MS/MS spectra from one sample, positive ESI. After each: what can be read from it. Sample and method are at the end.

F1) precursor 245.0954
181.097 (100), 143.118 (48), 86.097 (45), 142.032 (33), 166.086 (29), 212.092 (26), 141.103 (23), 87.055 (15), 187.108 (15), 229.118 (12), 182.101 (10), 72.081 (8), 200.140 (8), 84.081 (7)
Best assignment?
Tentatively Cyclo(L-Pro-OMet), C[S+]([O-])CCC1NC(=O)C2CCCN2C1=O or a related isomer (C10H16N2O3S, [M+H]+). Eluted at 0.5 min.
Chance of each structure for C10H16N2O3S [M+H]+: Cyclo(L-Pro-OMet), C[S+]([O-])CCC1NC(=O)C2CCCN2C1=O: 0.58; other: 0.42
Assigned peaks: m/z 187.108 C8H15N2O3+ (loss of C2H2S); m/z 181.097 C9H13N2O2+ (loss of CH4OS); m/z 166.086 C9H12NO2+ (loss of CH5NOS); m/z 143.118 C7H15N2O+; m/z 142.032 C6H8NOS+; m/z 141.103 C7H13N2O+; m/z 87.055 C3H7N2O+; m/z 86.097 C5H12N+; m/z 84.081 C5H10N+; m/z 72.081 C4H10N+

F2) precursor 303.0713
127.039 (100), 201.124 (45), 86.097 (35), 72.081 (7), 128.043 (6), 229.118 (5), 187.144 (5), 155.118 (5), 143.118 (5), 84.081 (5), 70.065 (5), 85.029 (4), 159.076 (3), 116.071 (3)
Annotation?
Losses from the precursor: C6H8O6 to 127.039. Fragments with one fitting formula: 127.039 C6H7O3+, 86.097 C5H12N+, 72.081 C4H10N+. Possible markers: 86.097 (leucine or isoleucine immonium). Eluted at 0.5 min.

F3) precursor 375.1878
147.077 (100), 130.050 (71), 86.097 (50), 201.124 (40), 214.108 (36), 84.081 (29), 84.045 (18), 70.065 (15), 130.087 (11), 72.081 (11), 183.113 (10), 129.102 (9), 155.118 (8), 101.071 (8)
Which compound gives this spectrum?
Tentatively Leu-Asp-Gln, CC(C)CC(N)C(=O)NC(CC(=O)O)C(=O)NC(CCC(N)=O)C(=O)O or a related isomer (C15H26N4O7, [M+H]+). Eluted at 0.5 min.
Assigned peaks: m/z 214.108 C10H16NO4+; m/z 201.124 C9H17N2O3+; m/z 183.113 C9H15N2O2+; m/z 155.118 C8H15N2O+; m/z 147.077 C5H11N2O3+; m/z 130.087 C6H12NO2+; m/z 130.050 C5H8NO3+; m/z 129.102 C6H13N2O+; m/z 101.071 C4H9N2O+; m/z 86.097 C5H12N+; m/z 84.081 C5H10N+; m/z 84.045 C4H6NO+; m/z 72.081 C4H10N+; m/z 70.065 C4H8N+

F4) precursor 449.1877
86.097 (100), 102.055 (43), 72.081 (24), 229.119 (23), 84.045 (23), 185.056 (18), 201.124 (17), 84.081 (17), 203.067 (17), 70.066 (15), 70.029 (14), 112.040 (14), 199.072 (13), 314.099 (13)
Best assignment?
Likely formula C17H28N4O10 ([M+H]+, ion C17H29N4O10+). Likely class: Polypeptides. Eluted at 0.5 min.
Assigned peaks: m/z 314.099 C12H16N3O7+; m/z 229.119 C10H17N2O4+; m/z 203.067 C7H11N2O5+; m/z 201.124 C9H17N2O3+; m/z 199.072 C8H11N2O4+; m/z 185.056 C7H9N2O4+; m/z 112.040 C5H6NO2+; m/z 102.055 C4H8NO2+; m/z 86.097 C5H12N+; m/z 84.081 C5H10N+; m/z 84.045 C4H6NO+; m/z 72.081 C4H10N+; m/z 70.066 C4H8N+; m/z 70.029 C3H4NO+

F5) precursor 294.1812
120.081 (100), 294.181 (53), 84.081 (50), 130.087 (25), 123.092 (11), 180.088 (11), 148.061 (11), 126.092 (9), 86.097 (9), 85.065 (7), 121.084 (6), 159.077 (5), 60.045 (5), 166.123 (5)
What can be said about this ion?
Ion formula probably C15H24N3O3+. Likely class: Carboxylic acids and derivatives. Eluted at 0.5 min.
Chance of each structure for C15H23N3O3 [M+H]+: phenylalanyllysine, NCCCCC(NC(=O)C(N)Cc1ccccc1)C(=O)O: 0.41; other: 0.59
Assigned peaks: m/z 294.181 C15H24N3O3+ (precursor); m/z 166.123 C10H16NO+; m/z 159.077 C6H11N2O3+; m/z 130.087 C6H12NO2+; m/z 126.092 C7H12NO+; m/z 123.092 C7H11N2+; m/z 120.081 C8H10N+; m/z 86.097 C5H12N+; m/z 85.065 C5H9O+; m/z 84.081 C5H10N+; m/z 60.045 C2H6NO+

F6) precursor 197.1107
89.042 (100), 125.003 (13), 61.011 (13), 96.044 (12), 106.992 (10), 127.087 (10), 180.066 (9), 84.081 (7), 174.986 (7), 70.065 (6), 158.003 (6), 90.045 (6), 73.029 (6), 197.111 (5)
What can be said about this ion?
Ion formula probably C10H17N2S+. Eluted at 0.5 min.
Assigned peaks: m/z 197.111 C10H17N2S+ (precursor); m/z 89.042 C4H9S+; m/z 84.081 C5H10N+; m/z 70.065 C4H8N+; m/z 61.011 C2H5S+

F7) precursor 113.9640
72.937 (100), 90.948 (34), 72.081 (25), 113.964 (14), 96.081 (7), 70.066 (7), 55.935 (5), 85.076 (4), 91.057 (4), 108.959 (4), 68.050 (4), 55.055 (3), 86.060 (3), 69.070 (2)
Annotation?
Probably not a sample metabolite as such: iron adduct ion, FeC2H4NO+. A better scan would help confirm this. Eluted at 0.5 min.

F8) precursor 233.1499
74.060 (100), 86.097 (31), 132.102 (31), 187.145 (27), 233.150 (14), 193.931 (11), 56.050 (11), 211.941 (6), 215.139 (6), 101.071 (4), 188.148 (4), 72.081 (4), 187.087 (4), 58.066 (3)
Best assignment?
Likely formula C10H20N2O4 ([M+H]+, ion C10H21N2O4+). Likely class: Carboxylic acids and derivatives. Eluted at 0.6 min.
Chance of each structure for C10H20N2O4 [M+H]+: Threonylleucine, CC(C)CC(NC(=O)C(N)C(C)O)C(=O)O: 0.30; Thr-Ile, CCC(C)C(NC(=O)C(N)C(C)O)C(=O)O: 0.10; other: 0.60
Assigned peaks: m/z 233.150 C10H21N2O4+ (precursor); m/z 215.139 C10H19N2O3+ (loss of H2O); m/z 187.145 C9H19N2O2+ (loss of CH2O2); m/z 132.102 C6H14NO2+; m/z 101.071 C4H9N2O+; m/z 86.097 C5H12N+; m/z 74.060 C3H8NO+; m/z 56.050 C3H6N+

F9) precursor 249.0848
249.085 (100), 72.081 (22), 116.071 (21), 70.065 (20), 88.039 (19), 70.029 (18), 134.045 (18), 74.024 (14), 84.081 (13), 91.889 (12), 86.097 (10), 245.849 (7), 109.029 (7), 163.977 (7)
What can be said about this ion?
Likely formula C10H14N2O4 ([M+Na]+, ion C10H14N2NaO4+). Likely class: Carboxylic acids and derivatives. This ion alone may not settle the call. Eluted at 0.6 min.
Assigned peaks: m/z 249.085 C10H14N2NaO4+ (precursor); m/z 134.045 C4H8NO4+; m/z 116.071 C5H10NO2+; m/z 109.029 C6H5O2+; m/z 88.039 C3H6NO2+; m/z 86.097 C5H12N+; m/z 84.081 C5H10N+; m/z 74.024 C2H4NO2+; m/z 72.081 C4H10N+; m/z 70.065 C4H8N+; m/z 70.029 C3H4NO+

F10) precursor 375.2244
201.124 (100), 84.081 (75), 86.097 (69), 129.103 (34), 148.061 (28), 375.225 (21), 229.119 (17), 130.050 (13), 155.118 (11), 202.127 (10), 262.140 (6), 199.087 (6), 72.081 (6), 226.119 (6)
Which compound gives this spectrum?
Tentatively Lys-Ile-Asp, CCC(C)C(NC(=O)C(N)CCCCN)C(=O)NC(CC(=O)O)C(=O)O or a related isomer (C16H30N4O6, [M+H]+). Eluted at 0.6 min.
Assigned peaks: m/z 375.225 C16H31N4O6+ (precursor); m/z 262.140 C10H20N3O5+; m/z 229.119 C10H17N2O4+; m/z 226.119 C10H16N3O3+; m/z 201.124 C9H17N2O3+; m/z 199.087 C12H11N2O+; m/z 155.118 C8H15N2O+; m/z 148.061 C5H10NO4+; m/z 130.050 C5H8NO3+; m/z 129.103 C6H13N2O+; m/z 86.097 C5H12N+; m/z 84.081 C5H10N+; m/z 72.081 C4H10N+

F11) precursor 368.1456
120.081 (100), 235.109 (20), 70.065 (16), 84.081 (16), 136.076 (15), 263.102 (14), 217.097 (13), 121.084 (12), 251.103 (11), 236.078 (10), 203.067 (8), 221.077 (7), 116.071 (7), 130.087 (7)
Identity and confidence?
[M+H]+ of C16H21N3O7; probably Phe-Asp-Ser, NC(Cc1ccccc1)C(=O)NC(CC(=O)O)C(=O)NC(CO)C(=O)O or a near isomer. Likely class: Polypeptides. Eluted at 0.6 min.
Chance of each structure for C16H21N3O7 [M+H]+: Phe-Asp-Ser, NC(Cc1ccccc1)C(=O)NC(CC(=O)O)C(=O)NC(CO)C(=O)O: 0.73; other: 0.27
Assigned peaks: m/z 263.102 C13H15N2O4+; m/z 251.103 C12H15N2O4+; m/z 236.078 C8H14NO7+; m/z 235.109 C12H15N2O3+; m/z 221.077 C7H13N2O6+; m/z 217.097 C12H13N2O2+; m/z 203.067 C7H11N2O5+; m/z 136.076 C8H10NO+; m/z 130.087 C6H12NO2+; m/z 120.081 C8H10N+; m/z 116.071 C5H10NO2+; m/z 84.081 C5H10N+; m/z 70.065 C4H8N+

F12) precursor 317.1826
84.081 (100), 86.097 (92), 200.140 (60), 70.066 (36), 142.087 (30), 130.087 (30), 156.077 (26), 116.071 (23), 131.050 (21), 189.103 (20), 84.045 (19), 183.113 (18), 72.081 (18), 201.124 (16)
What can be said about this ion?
Likely formula C13H24N4O5 ([M+H]+, ion C13H25N4O5+). A better scan would help confirm this. Eluted at 0.6 min.
Assigned peaks: m/z 201.124 C9H17N2O3+; m/z 200.140 C9H18N3O2+; m/z 189.103 C11H13N2O+; m/z 183.113 C9H15N2O2+; m/z 156.077 C6H10N3O2+; m/z 142.087 C7H12NO2+; m/z 131.050 C9H7O+; m/z 130.087 C6H12NO2+; m/z 116.071 C5H10NO2+; m/z 86.097 C5H12N+; m/z 84.081 C5H10N+; m/z 84.045 C4H6NO+; m/z 72.081 C4H10N+; m/z 70.066 C4H8N+

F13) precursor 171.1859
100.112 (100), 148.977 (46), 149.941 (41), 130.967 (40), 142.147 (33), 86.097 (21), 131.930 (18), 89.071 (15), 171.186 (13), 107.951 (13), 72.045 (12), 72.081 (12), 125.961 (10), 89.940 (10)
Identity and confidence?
Likely formula C10H22N2 ([M+H]+, ion C10H23N2+). Some main peaks are unassigned, so the spectrum may be mixed. Eluted at 0.6 min.

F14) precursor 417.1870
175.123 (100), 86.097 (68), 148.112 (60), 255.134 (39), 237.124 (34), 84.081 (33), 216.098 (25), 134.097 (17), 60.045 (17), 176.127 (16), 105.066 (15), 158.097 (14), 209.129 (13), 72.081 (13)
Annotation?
Losses from the precursor: C6H10O5 to 255.134, C6H12O6 to 237.124. Fragments with one fitting formula: 158.097 C11H12N+, 148.112 C10H14N+, 134.097 C9H12N+, 105.066 C3H9N2O2+, 86.097 C5H12N+, 84.081 C5H10N+, 72.081 C4H10N+, 60.045 C2H6NO+. Possible markers: 86.097 (leucine or isoleucine immonium), 84.081 (lysine or pipecolate immonium). Eluted at 0.6 min.

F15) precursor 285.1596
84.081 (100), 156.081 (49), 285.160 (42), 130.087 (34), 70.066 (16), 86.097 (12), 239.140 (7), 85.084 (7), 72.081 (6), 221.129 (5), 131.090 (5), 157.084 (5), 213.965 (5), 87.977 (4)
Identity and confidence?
Candidate ion formulas, none certain: C17H21N2O2+ (56% of fragment height). Top candidate: [M+H]+ of C17H20N2O2. Assuming C17H21N2O2+: fragment formulas: 221.129 C12H17N2O2+, 156.081 C11H10N+, 130.087 C6H12NO2+, 86.097 C5H12N+, 84.081 C5H10N+, 72.081 C4H10N+, 70.066 C4H8N+. Eluted at 0.6 min.

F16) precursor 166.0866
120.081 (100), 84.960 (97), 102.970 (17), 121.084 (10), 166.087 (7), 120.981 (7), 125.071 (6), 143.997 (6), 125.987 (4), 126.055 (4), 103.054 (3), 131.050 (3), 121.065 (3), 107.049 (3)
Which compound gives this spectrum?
[M+H]+ of C9H11NO2, probably Phenylalanine, NC(Cc1ccccc1)C(=O)O. Some main peaks are unassigned, so the spectrum may be mixed. Eluted at 0.7 min.

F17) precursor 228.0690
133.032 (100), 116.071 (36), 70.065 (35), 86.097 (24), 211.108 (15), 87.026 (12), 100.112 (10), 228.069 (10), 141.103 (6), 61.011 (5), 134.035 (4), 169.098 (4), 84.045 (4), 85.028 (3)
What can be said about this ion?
Ion formula probably C10H14NO3S+. This ion alone may not settle the call. Eluted at 0.7 min.
Assigned peaks: m/z 228.069 C10H14NO3S+ (precursor); m/z 133.032 C5H9O2S+ (loss of C5H5NO); m/z 116.071 C5H10NO2+; m/z 87.026 C4H7S+; m/z 70.065 C4H8N+; m/z 61.011 C2H5S+

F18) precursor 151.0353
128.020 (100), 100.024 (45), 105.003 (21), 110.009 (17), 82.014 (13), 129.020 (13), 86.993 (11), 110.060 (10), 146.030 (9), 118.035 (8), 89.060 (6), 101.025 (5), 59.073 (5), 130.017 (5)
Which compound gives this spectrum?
Probably not a sample metabolite as such: magnesium adduct ion, MgC5H7N2O2+. Eluted at 0.7 min.

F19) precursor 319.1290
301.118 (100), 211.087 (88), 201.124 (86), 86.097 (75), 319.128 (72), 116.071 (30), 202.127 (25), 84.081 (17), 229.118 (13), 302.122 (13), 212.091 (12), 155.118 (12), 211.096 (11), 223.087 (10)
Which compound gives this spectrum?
Likely formula C16H18N2O5 ([M+H]+, ion C16H19N2O5+). A better scan would help confirm this. Eluted at 0.7 min.
Chance of each structure for C16H18N2O5 [M+H]+: 1-(9H-pyrido[3,4-b]indol-1-yl)pentane-1,2,3,4,5-pentol, OCC(O)C(O)C(O)C(O)c1nccc2c1[nH]c1ccccc12 (in silico): 0.08; OCc1cc2c([nH]c3ccccc32)c(C(O)C(O)C(O)CO)n1: 0.04; 1-(1H-perimidin-2-yl)pentane-1,2,3,4,5-pentol, OCC(O)C(O)C(O)C(O)C1=Nc2cccc3cccc(c23)N1: 0.03; other: 0.85
Assigned peaks: m/z 319.128 C16H19N2O5+ (precursor); m/z 301.118 C16H17N2O4+ (loss of H2O); m/z 223.087 C14H11N2O+ (loss of C2H8O4); m/z 211.096 C11H15O4+; m/z 211.087 C13H11N2O+; m/z 155.118 C8H15N2O+; m/z 116.071 C5H10NO2+; m/z 86.097 C5H12N+; m/z 84.081 C5H10N+

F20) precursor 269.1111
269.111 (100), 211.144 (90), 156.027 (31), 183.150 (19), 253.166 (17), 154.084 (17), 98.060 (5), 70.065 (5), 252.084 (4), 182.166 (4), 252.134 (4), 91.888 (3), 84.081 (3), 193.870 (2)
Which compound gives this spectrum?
Likely formula C10H18N2O5 ([M+Na]+, ion C10H18N2NaO5+). Eluted at 0.7 min.

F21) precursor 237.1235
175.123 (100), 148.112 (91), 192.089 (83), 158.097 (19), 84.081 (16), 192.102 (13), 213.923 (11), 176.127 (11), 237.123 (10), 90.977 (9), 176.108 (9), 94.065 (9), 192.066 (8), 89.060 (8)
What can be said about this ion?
Ion formula probably C12H17N2O3+. Eluted at 0.7 min.
Chance of each structure for C12H18N2O4 [M+H-H2O]+: pyrraline, NC(CCCCn1c(C=O)ccc1CO)C(=O)O: 0.23; other: 0.77
Assigned peaks: m/z 237.123 C12H17N2O3+ (precursor); m/z 192.102 C11H14NO2+ (loss of CH3NO); m/z 192.066 C10H10NO3+ (loss of C2H7N); m/z 176.108 C11H14NO+ (loss of CH3NO2); m/z 175.123 C11H15N2+ (loss of CH2O3); m/z 158.097 C11H12N+ (loss of CH5NO3); m/z 148.112 C10H14N+ (loss of C2H3NO3); m/z 94.065 C6H8N+; m/z 84.081 C5H10N+

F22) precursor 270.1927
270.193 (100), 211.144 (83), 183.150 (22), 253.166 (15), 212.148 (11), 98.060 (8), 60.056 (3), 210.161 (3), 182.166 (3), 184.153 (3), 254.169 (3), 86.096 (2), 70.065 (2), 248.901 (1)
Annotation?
Tentatively cyclo(L-Leu-Arg), CC(C)CC1NC(=O)C(CCCNC(=N)N)NC1=O or a related isomer (C12H23N5O2, [M+H]+). Likely class: Carboxylic acids and derivatives. Eluted at 0.8 min.
Chance of each structure for C12H23N5O2 [M+H]+: cyclo(L-Leu-Arg), CC(C)CC1NC(=O)C(CCCNC(=N)N)NC1=O: 0.36; CCC(C)C1NC(=O)C(CCCNC(=N)N)NC1=O (in silico): 0.08; other: 0.56
Assigned peaks: m/z 270.193 C12H24N5O2+ (precursor); m/z 253.166 C12H21N4O2+ (loss of NH3); m/z 211.144 C11H19N2O2+ (loss of CH5N3); m/z 183.150 C10H19N2O+ (loss of C2H5N3O); m/z 98.060 C5H8NO+

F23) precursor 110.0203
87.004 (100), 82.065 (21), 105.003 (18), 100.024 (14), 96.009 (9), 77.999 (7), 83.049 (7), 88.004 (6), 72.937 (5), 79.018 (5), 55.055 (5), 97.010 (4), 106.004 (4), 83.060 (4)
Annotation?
Probably not a sample metabolite as such: magnesium adduct ion, MgC2H4N3O+. Eluted at 0.8 min.

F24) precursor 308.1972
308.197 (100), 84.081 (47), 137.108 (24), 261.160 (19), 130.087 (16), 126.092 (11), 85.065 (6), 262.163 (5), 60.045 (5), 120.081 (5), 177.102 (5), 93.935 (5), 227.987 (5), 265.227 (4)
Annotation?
Ion formula probably C16H26N3O3+. Eluted at 0.8 min.
Assigned peaks: m/z 308.197 C16H26N3O3+ (precursor); m/z 261.160 C15H21N2O2+ (loss of CH5NO); m/z 177.102 C10H13N2O+; m/z 137.108 C8H13N2+; m/z 130.087 C6H12NO2+; m/z 126.092 C7H12NO+; m/z 120.081 C8H10N+; m/z 85.065 C5H9O+; m/z 84.081 C5H10N+; m/z 60.045 C2H6NO+

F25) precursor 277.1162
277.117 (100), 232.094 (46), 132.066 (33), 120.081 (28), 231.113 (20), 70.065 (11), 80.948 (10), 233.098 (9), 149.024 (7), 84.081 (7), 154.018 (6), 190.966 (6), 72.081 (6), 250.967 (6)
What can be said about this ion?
Ion formula probably C12H18N2NaO4+. A better scan would help confirm this. Eluted at 0.8 min.
Assigned peaks: m/z 277.117 C12H18N2NaO4+ (precursor); m/z 232.094 C11H15NNaO3+ (loss of CH3NO); m/z 149.024 C8H5O3+; m/z 132.066 C5H10NO3+; m/z 120.081 C8H10N+; m/z 84.081 C5H10N+; m/z 72.081 C4H10N+; m/z 70.065 C4H8N+

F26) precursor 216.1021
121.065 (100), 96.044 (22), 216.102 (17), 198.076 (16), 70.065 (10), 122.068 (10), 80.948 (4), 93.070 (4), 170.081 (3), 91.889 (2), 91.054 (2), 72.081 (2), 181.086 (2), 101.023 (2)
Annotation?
Likely formula C13H13NO2 ([M+H]+, ion C13H14NO2+). Eluted at 0.8 min.
Chance of each structure for C13H14NO2 [M]+: Oc1ccc(CC[n+]2cccc(O)c2)cc1 (in silico): 0.19; other: 0.81
Assigned peaks: m/z 216.102 C13H14NO2+ (precursor); m/z 121.065 C8H9O+ (loss of C5H5NO); m/z 96.044 C5H6NO+; m/z 70.065 C4H8N+

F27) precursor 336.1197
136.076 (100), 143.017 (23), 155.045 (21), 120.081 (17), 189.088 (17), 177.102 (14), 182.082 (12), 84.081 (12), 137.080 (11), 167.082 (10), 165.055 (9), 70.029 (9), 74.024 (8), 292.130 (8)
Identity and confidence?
Ion formula probably C15H18N3O6+. Eluted at 0.8 min.
Chance of each structure for C15H19N3O7 [M+H-H2O]+: Asp-Gly-Tyr, NC(CC(=O)O)C(=O)NCC(=O)NC(Cc1ccc(O)cc1)C(=O)O: 0.11; other: 0.89
Assigned peaks: m/z 292.130 C14H18N3O4+ (loss of CO2); m/z 189.088 C7H13N2O4+; m/z 182.082 C9H12NO3+; m/z 177.102 C10H13N2O+; m/z 167.082 C8H11N2O2+; m/z 165.055 C9H9O3+; m/z 155.045 C6H7N2O3+; m/z 136.076 C8H10NO+; m/z 120.081 C8H10N+; m/z 84.081 C5H10N+; m/z 74.024 C2H4NO2+; m/z 70.029 C3H4NO+

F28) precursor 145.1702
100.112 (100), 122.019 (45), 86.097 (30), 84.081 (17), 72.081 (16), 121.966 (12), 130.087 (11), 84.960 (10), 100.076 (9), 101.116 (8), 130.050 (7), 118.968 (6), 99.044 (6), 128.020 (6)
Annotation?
Likely formula C8H20N2 ([M+H]+, ion C8H21N2+). Likely class: Organonitrogen compounds. Eluted at 0.8 min.
Assigned peaks: m/z 100.112 C6H14N+ (loss of C2H7N); m/z 86.097 C5H12N+ (loss of C3H9N); m/z 72.081 C4H10N+ (loss of C4H11N)

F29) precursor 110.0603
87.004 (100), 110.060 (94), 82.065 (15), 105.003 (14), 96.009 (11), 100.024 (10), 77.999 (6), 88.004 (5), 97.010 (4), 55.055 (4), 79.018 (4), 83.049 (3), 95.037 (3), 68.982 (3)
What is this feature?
Ion formula probably C6H8NO+. The call may need more than this one scan. Some main peaks are unassigned, so the spectrum may be mixed. Eluted at 0.8 min.

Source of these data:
Sample origin: Mus musculus
Acquired on: Q Exactive
Material: feces
Title: Mono-Colonized GF Reporter Mice
Repository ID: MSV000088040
